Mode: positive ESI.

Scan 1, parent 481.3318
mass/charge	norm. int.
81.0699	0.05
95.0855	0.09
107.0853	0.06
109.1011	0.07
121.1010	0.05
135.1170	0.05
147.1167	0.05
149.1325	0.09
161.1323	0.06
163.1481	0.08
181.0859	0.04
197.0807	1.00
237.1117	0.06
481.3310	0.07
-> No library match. Tentative formulas, best first: C31H45O4+ 0.59. The first would be C31H44O4 as [M+H]+. If C31H45O4+: fragments: 237.1117 C13H17O4+, 197.0807 C10H13O4+, 181.0859 C10H13O3+, 163.1481 C12H19+, 161.1323 C12H17+, 149.1325 C11H17+, 147.1167 C11H15+, 135.1170 C10H15+, 121.1010 C9H13+, 109.1011 C8H13+, 107.0853 C8H11+, 95.0855 C7H11+, 81.0699 C6H9+. RT = 1387 s CE 27.5.

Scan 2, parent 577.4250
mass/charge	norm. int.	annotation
55.0546	0.17	C4H7+
57.0702	0.65	C4H9+
67.0544	0.33	C5H7+
69.0700	0.47	C5H9+
71.0856	0.53	C5H11+
81.0699	0.63	C6H9+
83.0855	0.59	C6H11+
85.1011	0.43	C6H13+
93.0699	0.09	C7H9+
95.0855	1.00	C7H11+
97.1011	0.47	C7H13+
107.0854	0.10	C8H11+
109.1011	0.58	C8H13+
111.1167	0.18	C8H15+
121.1011	0.25	C9H13+
123.1167	0.26	C9H15+
135.1166	0.24	C10H15+
137.1325	0.10	C10H17+
149.1323	0.15	C11H17+
197.0806	0.65	C10H13O4+
239.2364	0.18	C16H31O+
265.2516	0.18	C18H33O+
-> Ion formula C38H57O4+; adduct and structure open. This scan alone may not settle the call. The spectrum may be mixed. RT = 1394 s CE 27.5.

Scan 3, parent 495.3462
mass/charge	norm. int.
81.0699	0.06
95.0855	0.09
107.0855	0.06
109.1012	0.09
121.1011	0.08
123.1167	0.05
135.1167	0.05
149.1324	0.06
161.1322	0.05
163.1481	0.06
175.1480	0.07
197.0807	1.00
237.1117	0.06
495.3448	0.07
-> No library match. Tentative formulas, best first: C32H47O4+ 0.89. If C32H47O4+: peaks explained: 237.1117 C13H17O4+, 197.0807 C10H13O4+, 175.1480 C13H19+, 163.1481 C12H19+, 161.1322 C12H17+, 149.1324 C11H17+, 135.1167 C10H15+, 123.1167 C9H15+, 121.1011 C9H13+, 109.1012 C8H13+, 107.0855 C8H11+, 95.0855 C7H11+, 81.0699 C6H9+. RT = 1386 s CE 27.5.

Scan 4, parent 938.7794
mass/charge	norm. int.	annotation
57.0703	0.59	C4H9+
67.0544	0.59	C5H7+
69.0700	0.34	C5H9+
71.0857	0.44	C5H11+
79.0543	0.28	C6H7+
81.0699	0.71	C6H9+
83.0855	0.43	C6H11+
85.1011	0.34	C6H13+
88.1121	0.30	C5H14N+
91.0543	0.31	C7H7+
93.0700	0.42	C7H9+
95.0855	0.89	C7H11+
97.1011	0.30	C7H13+
102.1277	0.51	C6H16N+
109.1010	0.59	C8H13+
121.1012	0.34	C9H13+
123.1166	0.32	C9H15+
131.0854	0.40	C10H11+
133.1009	0.32	C10H13+
313.2730	0.84	C19H37O3+
355.2829	0.50
623.5018	1.00	C39H68NaO4+
-> Best ion formula, uncertain: C57H105NNaO7+. This ion alone may not settle the call. RT = 1391 s CE 27.5.

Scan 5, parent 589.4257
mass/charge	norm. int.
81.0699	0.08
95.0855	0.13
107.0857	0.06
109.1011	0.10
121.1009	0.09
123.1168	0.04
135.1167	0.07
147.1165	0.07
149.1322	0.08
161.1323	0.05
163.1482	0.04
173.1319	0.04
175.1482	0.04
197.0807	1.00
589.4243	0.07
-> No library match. Tentative formulas, best first: C39H57O4+ 0.43. Fragments with one fitting formula: 161.1323 C12H17+, 149.1322 C11H17+, 147.1165 C11H15+, 135.1167 C10H15+, 121.1009 C9H13+, 109.1011 C8H13+, 107.0857 C8H11+, 95.0855 C7H11+, 81.0699 C6H9+. RT = 1387 s CE 27.5.

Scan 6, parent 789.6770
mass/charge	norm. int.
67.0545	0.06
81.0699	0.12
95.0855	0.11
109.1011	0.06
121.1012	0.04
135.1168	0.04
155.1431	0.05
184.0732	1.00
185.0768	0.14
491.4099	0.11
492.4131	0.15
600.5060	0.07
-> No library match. No confident formula. Fragments with one fitting formula: 155.1431 C10H19O+, 109.1011 C8H13+, 95.0855 C7H11+, 81.0699 C6H9+, 67.0545 C5H7+. RT = 1379 s CE 27.5.

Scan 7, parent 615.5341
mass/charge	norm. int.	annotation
55.0547	0.14	C4H7+
57.0703	0.23	C4H9+
67.0544	0.60	C5H7+
69.0699	0.45	C5H9+
71.0855	0.16	C5H11+
79.0541	0.19	C6H7+
81.0699	0.94	C6H9+
83.0855	0.59	C6H11+
93.0698	0.26	C7H9+
95.0855	1.00	C7H11+
97.1012	0.32	C7H13+
107.0854	0.18	C8H11+
109.1010	0.57	C8H13+
111.1169	0.14	C8H15+
121.1010	0.38	C9H13+
123.1168	0.37	C9H15+
133.1013	0.14	C10H13+
135.1167	0.25	C10H15+
137.1324	0.14	C10H17+
149.1325	0.18	C11H17+
279.2678	0.16	C19H35O+
615.5346	0.63	precursor
-> Best ion formula, uncertain: C40H71O4+. RT = 1376 s CE 27.5.

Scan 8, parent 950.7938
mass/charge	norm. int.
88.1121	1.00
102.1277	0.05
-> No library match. No confident formula. Fragments with one fitting formula: 102.1277 C6H16N+, 88.1121 C5H14N+. RT = 1412 s CE 27.5.

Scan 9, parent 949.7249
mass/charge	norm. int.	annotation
67.0544	0.42	C5H7+
69.0701	0.23	C5H9+
74.0964	0.58
79.0543	0.15	C6H7+
81.0699	0.62	C6H9+
82.0732	0.15
83.0854	0.21	C6H11+
88.1120	1.00
91.0542	0.18	C7H7+
93.0698	0.25	C7H9+
95.0855	0.63	C7H11+
96.0888	0.17
97.1010	0.18	C7H13+
102.1277	0.93
107.0854	0.16	C8H11+
109.1011	0.34	C8H13+
119.0855	0.20	C9H11+
121.1011	0.20	C9H13+
123.1166	0.19	C9H15+
133.1008	0.21	C10H13+
135.1169	0.17	C10H15+
949.7167	0.17	precursor
-> Best ion formula, uncertain: C61H98NaO6+. RT = 1410 s CE 27.5.

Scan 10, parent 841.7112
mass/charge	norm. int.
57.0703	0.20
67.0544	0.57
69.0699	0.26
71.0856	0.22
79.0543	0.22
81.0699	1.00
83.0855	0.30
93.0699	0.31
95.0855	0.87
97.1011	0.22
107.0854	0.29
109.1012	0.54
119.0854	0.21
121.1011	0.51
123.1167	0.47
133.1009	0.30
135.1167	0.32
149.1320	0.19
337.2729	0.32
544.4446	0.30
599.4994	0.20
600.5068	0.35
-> Best ion formula, uncertain: C53H94NO6+. RT = 1391 s CE 27.5.

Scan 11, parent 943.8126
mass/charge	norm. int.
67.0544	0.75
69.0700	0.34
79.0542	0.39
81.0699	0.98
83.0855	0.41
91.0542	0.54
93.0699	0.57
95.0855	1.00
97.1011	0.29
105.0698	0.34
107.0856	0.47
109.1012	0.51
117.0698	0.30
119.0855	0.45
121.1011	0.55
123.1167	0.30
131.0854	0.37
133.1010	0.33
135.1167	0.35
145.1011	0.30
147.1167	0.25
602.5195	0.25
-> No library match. No confident formula. Fragments with one fitting formula: 147.1167 C11H15+, 145.1011 C11H13+, 135.1167 C10H15+, 133.1010 C10H13+, 131.0854 C10H11+, 123.1167 C9H15+, 121.1011 C9H13+, 119.0855 C9H11+, 117.0698 C9H9+, 109.1012 C8H13+, 107.0856 C8H11+, 105.0698 C8H9+, 97.1011 C7H13+, 95.0855 C7H11+, 93.0699 C7H9+, 91.0542 C7H7+, 83.0855 C6H11+, 81.0699 C6H9+, 79.0542 C6H7+, 69.0700 C5H9+, 67.0544 C5H7+. Possible markers: 91.0542 (benzyl or tropylium). The spectrum may be mixed. RT = 1402 s CE 27.5.

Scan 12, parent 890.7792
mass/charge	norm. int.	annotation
57.0703	0.31	C4H9+
67.0544	0.48	C5H7+
69.0700	0.46	C5H9+
71.0856	0.34	C5H11+
81.0699	0.91	C6H9+
83.0855	0.53	C6H11+
93.0699	0.29	C7H9+
95.0855	1.00	C7H11+
97.1012	0.40	C7H13+
107.0855	0.26	C8H11+
109.1012	0.65	C8H13+
121.1011	0.57	C9H13+
123.1168	0.43	C9H15+
135.1168	0.43	C10H15+
149.1324	0.28	C11H17+
265.2523	0.26	C18H33O+
339.2890	0.43	C21H39O3+
575.5027	0.69	C37H67O4+
577.5187	0.58	C37H69O4+
601.5203	0.42	C39H69O4+
603.5341	0.33	C39H71O4+
617.5146	0.40	C39H69O5+
-> Likely formula C55H100O7 ([M+NH4]+, ion C55H104NO7+). Likely class: Glycerolipids. RT = 1397 s CE 27.5.

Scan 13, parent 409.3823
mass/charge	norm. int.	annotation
69.0700	0.20	C5H9+
81.0699	0.51	C6H9+
83.0855	0.17	C6H11+
95.0855	0.66	C7H11+
97.1011	0.19	C7H13+
107.0856	0.22	C8H11+
109.1011	0.56	C8H13+
121.1011	0.36	C9H13+
123.1167	0.46	C9H15+
135.1167	0.36	C10H15+
137.1321	0.22	C10H17+
147.1164	0.19	C11H15+
149.1324	0.46	C11H17+
161.1323	0.22	C12H17+
163.1479	0.37	C12H19+
175.1480	0.19	C13H19+
177.1639	0.23	C13H21+
189.1634	0.28	C14H21+
191.1789	0.19	C14H23+
203.1791	0.27	C15H23+
217.1950	0.26	C16H25+ (loss of C14H24)
409.3820	1.00	precursor
-> Best ion formula, uncertain: C30H49+. This spectrum alone may not be enough to confirm it. RT = 1387 s CE 27.5.

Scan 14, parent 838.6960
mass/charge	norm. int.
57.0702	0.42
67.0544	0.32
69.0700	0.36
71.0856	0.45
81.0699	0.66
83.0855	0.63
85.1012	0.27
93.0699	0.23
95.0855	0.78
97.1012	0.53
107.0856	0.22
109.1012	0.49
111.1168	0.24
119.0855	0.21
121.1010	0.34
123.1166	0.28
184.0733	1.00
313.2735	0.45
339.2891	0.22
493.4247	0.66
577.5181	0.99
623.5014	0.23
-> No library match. No confident formula. Fragments with one fitting formula: 123.1166 C9H15+, 121.1010 C9H13+, 119.0855 C9H11+, 111.1168 C8H15+, 109.1012 C8H13+, 107.0856 C8H11+, 97.1012 C7H13+, 95.0855 C7H11+, 93.0699 C7H9+, 85.1012 C6H13+, 83.0855 C6H11+, 81.0699 C6H9+, 71.0856 C5H11+, 69.0700 C5H9+, 67.0544 C5H7+, 57.0702 C4H9+. RT = 1394 s CE 27.5.

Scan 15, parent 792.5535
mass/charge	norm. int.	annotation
57.0702	0.16	C4H9+
67.0543	0.13	C5H7+
71.0856	0.19	C5H11+
74.0965	0.35	C4H12N+
79.0540	0.09	C6H7+
81.0699	0.19	C6H9+
83.0854	0.09	C6H11+
85.1010	0.13	C6H13+
88.1119	0.08	C5H14N+
91.0543	0.13	C7H7+
93.0698	0.16	C7H9+
95.0853	0.22	C7H11+
97.1013	0.14	C7H13+
102.1276	0.08	C6H16N+
109.1014	0.13	C8H13+
119.0854	0.08	C9H11+
123.1165	0.07	C9H15+
131.0854	0.08	C10H11+
184.0731	1.00
310.3103	0.14	C20H40NO+
341.3058	0.07	C21H41O3+
651.5328	0.46
-> Best ion formula, uncertain: C45H79NO8P+. RT = 1379 s CE 27.5.

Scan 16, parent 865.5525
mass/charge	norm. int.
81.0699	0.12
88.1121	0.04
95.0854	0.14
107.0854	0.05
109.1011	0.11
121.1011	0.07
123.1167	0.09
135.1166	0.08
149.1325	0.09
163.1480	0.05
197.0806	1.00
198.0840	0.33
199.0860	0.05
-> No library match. No confident formula. Fragments with one fitting formula: 149.1325 C11H17+, 135.1166 C10H15+, 123.1167 C9H15+, 121.1011 C9H13+, 109.1011 C8H13+, 107.0854 C8H11+, 95.0854 C7H11+, 81.0699 C6H9+. The spectrum may be mixed. RT = 1419 s CE 27.5.

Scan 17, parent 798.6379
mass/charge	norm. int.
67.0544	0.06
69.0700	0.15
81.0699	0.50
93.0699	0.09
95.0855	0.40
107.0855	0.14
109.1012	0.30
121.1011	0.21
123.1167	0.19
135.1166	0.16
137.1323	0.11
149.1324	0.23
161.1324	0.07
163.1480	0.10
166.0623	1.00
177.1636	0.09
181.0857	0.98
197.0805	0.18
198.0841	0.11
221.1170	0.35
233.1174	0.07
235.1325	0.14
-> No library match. No confident formula. Fragments with one fitting formula: 163.1480 C12H19+, 161.1324 C12H17+, 149.1324 C11H17+, 137.1323 C10H17+, 135.1166 C10H15+, 123.1167 C9H15+, 121.1011 C9H13+, 109.1012 C8H13+, 107.0855 C8H11+, 95.0855 C7H11+, 93.0699 C7H9+, 81.0699 C6H9+, 69.0700 C5H9+, 67.0544 C5H7+. The spectrum may be mixed. RT = 1404 s CE 27.5.

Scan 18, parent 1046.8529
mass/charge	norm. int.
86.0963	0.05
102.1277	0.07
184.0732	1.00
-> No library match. No confident formula. Fragments with one fitting formula: 102.1277 C6H16N+, 86.0963 C5H12N+. RT = 1404 s CE 27.5.

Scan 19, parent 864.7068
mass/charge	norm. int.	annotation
57.0703	0.34	C4H9+
67.0544	0.34	C5H7+
69.0700	0.28	C5H9+
71.0856	0.33	C5H11+
81.0699	0.56	C6H9+
83.0855	0.41	C6H11+
85.1012	0.24	C6H13+
95.0855	0.69	C7H11+
97.1012	0.36	C7H13+
109.1011	0.47	C8H13+
121.1011	0.26	C9H13+
123.1167	0.32	C9H15+
135.1166	0.22	C10H15+
239.2366	0.21	C16H31O+
313.2734	0.56	C19H37O3+
339.2890	0.42	C21H39O3+
547.4716	0.26	C35H63O4+
549.4886	0.31	C35H65O4+
551.5038	0.23	C35H67O4+
575.5020	0.36	C37H67O4+
577.5181	1.00	C37H69O4+
603.5338	0.54	C39H71O4+
-> Best ion formula, uncertain: C55H94NO6+. The spectrum may be mixed. RT = 1401 s CE 27.5.

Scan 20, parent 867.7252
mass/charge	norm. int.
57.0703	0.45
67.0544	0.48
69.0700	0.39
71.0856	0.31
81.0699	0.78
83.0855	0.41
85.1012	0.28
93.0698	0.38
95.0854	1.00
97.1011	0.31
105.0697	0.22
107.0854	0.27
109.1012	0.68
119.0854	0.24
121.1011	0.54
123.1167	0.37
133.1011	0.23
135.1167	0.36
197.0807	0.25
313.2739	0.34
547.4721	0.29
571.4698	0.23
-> Best ion formula, uncertain: C55H96NO6+. RT = 1412 s CE 27.5.

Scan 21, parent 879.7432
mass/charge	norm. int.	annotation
67.0543	0.06	C5H7+
69.0699	0.09	C5H9+
81.0699	0.29	C6H9+
83.0855	0.05	C6H11+
93.0698	0.08	C7H9+
95.0854	0.27	C7H11+
107.0854	0.13	C8H11+
109.1011	0.23	C8H13+
119.0854	0.06	C9H11+
121.1010	0.16	C9H13+
123.1167	0.13	C9H15+
133.1010	0.06	C10H13+
135.1167	0.13	C10H15+
147.1166	0.07	C11H15+
149.1323	0.15	C11H17+
161.1322	0.08	C12H17+
163.1479	0.08	C12H19+
175.1477	0.06	C13H19+
177.1636	0.05	C13H21+
197.0806	1.00	C10H13O4+
231.1011	0.05	C14H15O3+
237.1115	0.06	C13H17O4+
-> Best ion formula, uncertain: C57H99O6+. This ion alone may not settle the call. RT = 1421 s CE 27.5.

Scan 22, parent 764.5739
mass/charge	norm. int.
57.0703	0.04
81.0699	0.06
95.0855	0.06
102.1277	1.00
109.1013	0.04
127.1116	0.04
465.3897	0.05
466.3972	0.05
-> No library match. No confident formula. Fragments with one fitting formula: 102.1277 C6H16N+, 95.0855 C7H11+, 81.0699 C6H9+. RT = 1377 s CE 27.5.

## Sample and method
Mass spectrometer: Thermo Q Exactive Orbitrap
Run type: pooled QC
Method: positive mode
Run details: chromatography: Reversed phase; Imtakt Cadenza CD-C18 (150 x 2.1mm, 3um); genotype: WT; treatment: High Fat Diet
Data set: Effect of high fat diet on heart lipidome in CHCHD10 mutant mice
